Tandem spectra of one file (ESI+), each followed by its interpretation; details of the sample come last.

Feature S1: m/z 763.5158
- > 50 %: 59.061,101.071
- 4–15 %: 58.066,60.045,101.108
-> Small ions: 101.108 C5H13N2+, 101.071 C4H9N2O+, 60.045 C2H6NO+, 59.061 C2H7N2+, 58.066 C3H8N+. Retention 663 s.

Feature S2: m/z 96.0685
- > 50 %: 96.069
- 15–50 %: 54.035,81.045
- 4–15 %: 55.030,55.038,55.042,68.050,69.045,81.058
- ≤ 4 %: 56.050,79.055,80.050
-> Small ions: 81.045 C4H5N2+, 80.050 C5H6N+, 69.045 C3H5N2+, 68.050 C4H6N+, 56.050 C3H6N+, 55.030 C2H3N2+, 54.035 C3H4N+. Retention 653 s.

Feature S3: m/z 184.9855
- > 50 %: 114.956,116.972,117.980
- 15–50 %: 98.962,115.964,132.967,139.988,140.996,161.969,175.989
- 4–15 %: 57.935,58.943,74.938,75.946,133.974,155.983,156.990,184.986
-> Likely inorganic or metal-containing ion. Retention 653 s.

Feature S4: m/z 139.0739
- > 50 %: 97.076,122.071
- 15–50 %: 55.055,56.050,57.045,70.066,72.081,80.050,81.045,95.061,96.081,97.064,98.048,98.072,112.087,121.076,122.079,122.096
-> Mass differences fit C2H2O to 97.064. Small ions: 122.071 C6H8N3+, 98.072 C4H8N3+, 97.076 C5H9N2+, 95.061 C5H7N2+, 81.045 C4H5N2+, 80.050 C5H6N+, 72.081 C4H10N+, 70.066 C4H8N+. Often a marker: 70.066 (proline immonium); isomers are possible. Retention 655 s.

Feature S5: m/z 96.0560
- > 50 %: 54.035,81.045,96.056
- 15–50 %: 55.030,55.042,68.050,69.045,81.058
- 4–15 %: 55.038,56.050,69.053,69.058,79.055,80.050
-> Ion formula probably C4H6N3+. Retention 667 s.

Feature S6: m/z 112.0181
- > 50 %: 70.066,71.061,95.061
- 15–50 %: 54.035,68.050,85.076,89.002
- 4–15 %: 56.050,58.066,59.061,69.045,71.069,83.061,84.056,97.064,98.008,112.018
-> Not annotated. Retention 655 s.

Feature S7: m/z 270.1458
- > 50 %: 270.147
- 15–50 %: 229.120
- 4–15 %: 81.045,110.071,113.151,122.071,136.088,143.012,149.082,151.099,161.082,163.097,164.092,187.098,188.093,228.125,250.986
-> Small ions: 164.092 C6H14NO4+, 149.082 C7H9N4+, 122.071 C6H8N3+, 110.071 C5H8N3+, 81.045 C4H5N2+. Often a marker: 110.071 (histidine immonium); isomers are possible. Retention 651 s.

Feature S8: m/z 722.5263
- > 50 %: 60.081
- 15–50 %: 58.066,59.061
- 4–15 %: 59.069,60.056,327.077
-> Ranked ion formulas (unconfirmed): C47H68N3O3+ (score 0.59, explains 90%). The first would be C47H67N3O3 as [M+H]+. Under C47H68N3O3+: fragment formulas: 327.077 C20H11N2O3+, 60.081 C3H10N+, 59.061 C2H7N2+, 58.066 C3H8N+. Retention 660 s.

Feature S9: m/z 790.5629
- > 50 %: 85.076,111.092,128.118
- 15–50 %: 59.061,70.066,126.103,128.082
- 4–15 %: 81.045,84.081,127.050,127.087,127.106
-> Small ions: 128.118 C6H14N3+, 128.082 C5H10N3O+, 127.087 C6H11N2O+, 127.050 C5H7N2O2+, 126.103 C6H12N3+, 111.092 C6H11N2+, 85.076 C4H9N2+, 84.081 C5H10N+, 81.045 C4H5N2+, 70.066 C4H8N+, 59.061 C2H7N2+. Often a marker: 70.066 (proline immonium); isomers are possible. Retention 664 s.

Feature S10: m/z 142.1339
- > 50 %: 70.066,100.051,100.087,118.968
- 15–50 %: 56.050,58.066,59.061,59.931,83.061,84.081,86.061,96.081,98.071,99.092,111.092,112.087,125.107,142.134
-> Ion formula C7H16N3+; adduct and structure open. Retention 657 s.
Peak formulas, by exact mass: 56.050: C3H6N+; 58.066: C3H8N+; 59.061: C2H7N2+; 70.066: C4H8N+; 83.061: C4H7N2+; 84.081: C5H10N+; 96.081: C6H10N+; 98.071: C4H8N3+; 99.092: C5H11N2+; 100.087: C4H10N3+; 111.092: C6H11N2+; 112.087: C5H10N3+; 125.107: C7H13N2+; 142.134: C7H16N3+ (precursor)

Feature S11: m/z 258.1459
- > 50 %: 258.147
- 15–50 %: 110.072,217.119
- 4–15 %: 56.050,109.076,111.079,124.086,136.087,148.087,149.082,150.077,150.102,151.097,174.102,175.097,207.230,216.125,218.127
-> Small ions: 150.077 C6H8N5+, 149.082 C7H9N4+, 136.087 C7H10N3+, 110.072 C5H8N3+, 109.076 C6H9N2+. Often a marker: 110.072 (histidine immonium); isomers are possible. Retention 666 s.

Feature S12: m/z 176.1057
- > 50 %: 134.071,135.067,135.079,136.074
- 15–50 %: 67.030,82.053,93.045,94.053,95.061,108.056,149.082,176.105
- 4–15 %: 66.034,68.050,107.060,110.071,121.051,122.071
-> Small ions: 135.067 C6H7N4+, 134.071 C7H8N3+, 122.071 C6H8N3+, 121.051 C5H5N4+, 110.071 C5H8N3+, 108.056 C5H6N3+, 107.060 C6H7N2+, 68.050 C4H6N+, 66.034 C4H4N+. Retention 673 s.

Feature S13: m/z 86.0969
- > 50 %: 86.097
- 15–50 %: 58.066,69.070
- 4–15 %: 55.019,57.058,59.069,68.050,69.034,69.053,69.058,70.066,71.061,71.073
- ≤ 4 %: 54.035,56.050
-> Likely formula C5H11N ([M+H]+, ion C5H12N+). Likely class: Organonitrogen compounds. Retention 655 s.
Candidates for C5H11N [M+H]+, with the chance of each: pentan-3-imine, CCC(=N)CC 0.06; pentan-2-imine, CCCC(C)=N 0.04; not listed 0.90
Peak formulas, by exact mass: 56.050: C3H6N+; 58.066: C3H8N+; 69.070: C5H9+; 70.066: C4H8N+; 86.097: C5H12N+ (precursor)

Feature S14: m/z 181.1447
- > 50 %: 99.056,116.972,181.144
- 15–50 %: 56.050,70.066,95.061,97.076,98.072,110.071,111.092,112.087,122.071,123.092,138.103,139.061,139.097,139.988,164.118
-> Ion formula probably C9H17N4+. Retention 656 s.
Peak formulas, by exact mass: 56.050: C3H6N+; 70.066: C4H8N+; 95.061: C5H7N2+; 97.076: C5H9N2+; 98.072: C4H8N3+; 110.071: C5H8N3+; 111.092: C6H11N2+; 112.087: C5H10N3+; 122.071: C6H8N3+; 123.092: C7H11N2+; 138.103: C7H12N3+; 139.097: C6H11N4+; 164.118: C9H14N3+; 181.144: C9H17N4+ (precursor)

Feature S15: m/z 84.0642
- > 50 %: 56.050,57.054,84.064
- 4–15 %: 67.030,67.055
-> Mass differences fit HCN to 57.054. Retention 653 s.

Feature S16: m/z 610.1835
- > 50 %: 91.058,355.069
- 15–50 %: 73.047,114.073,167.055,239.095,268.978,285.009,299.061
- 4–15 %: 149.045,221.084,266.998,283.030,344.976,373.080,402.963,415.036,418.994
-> Likely siloxane background ion. Retention 659 s.

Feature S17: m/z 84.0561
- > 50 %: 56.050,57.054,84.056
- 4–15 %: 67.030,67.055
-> Small ions: 67.055 C5H7+, 67.030 C3H3N2+, 56.050 C3H6N+. Retention 671 s.

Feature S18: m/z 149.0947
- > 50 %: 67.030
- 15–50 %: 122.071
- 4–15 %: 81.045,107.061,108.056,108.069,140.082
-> Small ions: 122.071 C6H8N3+, 108.056 C5H6N3+, 107.061 C6H7N2+, 81.045 C4H5N2+. Retention 673 s.

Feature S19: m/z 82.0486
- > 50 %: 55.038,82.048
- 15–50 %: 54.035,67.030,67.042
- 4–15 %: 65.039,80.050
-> Mass differences fit HCN to 55.038. Retention 654 s.

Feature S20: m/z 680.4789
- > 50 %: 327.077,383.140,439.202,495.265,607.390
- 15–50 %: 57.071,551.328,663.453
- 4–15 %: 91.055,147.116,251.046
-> Ion formula probably C42H67NO4P+. Likely class: Organic phosphoric acids and derivatives. Retention 670 s.
Peak formulas, by exact mass: 57.071: C4H9+; 91.055: C7H7+; 147.116: C11H15+; 251.046: C12H12O4P+; 383.140: C22H24O4P+; 439.202: C26H32O4P+; 495.265: C30H40O4P+; 551.328: C34H48O4P+; 607.390: C38H56O4P+; 663.453: C42H64O4P+

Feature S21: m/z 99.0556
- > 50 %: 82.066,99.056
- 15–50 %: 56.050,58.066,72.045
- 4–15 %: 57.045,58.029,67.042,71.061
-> Likely formula C4H6N2O ([M+H]+, ion C4H7N2O+). Retention 664 s.

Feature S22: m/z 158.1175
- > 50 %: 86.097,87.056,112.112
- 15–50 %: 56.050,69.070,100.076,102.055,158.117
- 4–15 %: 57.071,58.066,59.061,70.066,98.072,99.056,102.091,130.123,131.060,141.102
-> Likely formula C8H15NO2 ([M+H]+, ion C8H16NO2+). Retention 654 s.
Candidates for C8H15NO2 [M+H]+, with the chance of each: 2-(ethenylamino)-4-methylpentanoic acid, C=CNC(CC(C)C)C(=O)O 0.13; 2-methyl-4-(2-methylpropyl)-1,3-oxazolidin-5-one, CC(C)CC1NC(C)OC1=O 0.04; not listed 0.83
Peak formulas, by exact mass: 56.050: C3H6N+; 57.071: C4H9+; 58.066: C3H8N+; 69.070: C5H9+; 70.066: C4H8N+; 86.097: C5H12N+; 100.076: C5H10NO+; 102.055: C4H8NO2+; 102.091: C5H12NO+; 112.112: C7H14N+; 130.123: C7H16NO+; 158.117: C8H16NO2+ (precursor)

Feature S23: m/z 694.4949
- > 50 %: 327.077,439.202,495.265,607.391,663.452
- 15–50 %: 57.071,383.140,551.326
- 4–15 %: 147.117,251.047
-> Small ions: 57.071 C4H9+. Ranked ion formulas (unconfirmed): C36H74NO7P2+ (score 0.28, explains 93%). Retention 662 s.

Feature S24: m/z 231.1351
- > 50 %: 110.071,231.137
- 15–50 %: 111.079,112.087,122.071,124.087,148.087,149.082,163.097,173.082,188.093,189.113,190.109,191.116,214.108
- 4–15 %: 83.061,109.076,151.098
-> Ion formula probably C11H15N6+. Another ion of the same compound would help confirm this. Retention 670 s.
Peak formulas, by exact mass: 83.061: C4H7N2+; 109.076: C6H9N2+; 110.071: C5H8N3+; 112.087: C5H10N3+; 122.071: C6H8N3+; 124.087: C6H10N3+; 148.087: C8H10N3+; 149.082: C7H9N4+; 151.098: C7H11N4+; 163.097: C8H11N4+; 173.082: C9H9N4+; 188.093: C9H10N5+; 189.113: C10H13N4+; 190.109: C9H12N5+; 191.116: C9H13N5+•; 214.108: C11H12N5+; 231.137: C11H15N6+ (precursor)

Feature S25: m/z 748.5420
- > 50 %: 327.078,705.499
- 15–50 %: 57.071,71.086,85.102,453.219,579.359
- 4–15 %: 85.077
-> Small ions: 85.102 C6H13+, 85.077 C4H9N2+, 71.086 C5H11+. Retention 657 s.

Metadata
MS platform: Q Exactive Plus
Study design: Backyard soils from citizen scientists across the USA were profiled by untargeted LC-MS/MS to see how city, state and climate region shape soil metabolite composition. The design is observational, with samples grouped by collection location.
Sample metadata: material: backyard soil; extract: methanol/dichloromethane/ethyl acetate/acetonitrile 1:1:1:1; state: PA; setting: city: Limerick; method: C18 reverse phase, positive mode, Q Exactive Plus
Project: Universtiy of Oklahoma USA soils 2019
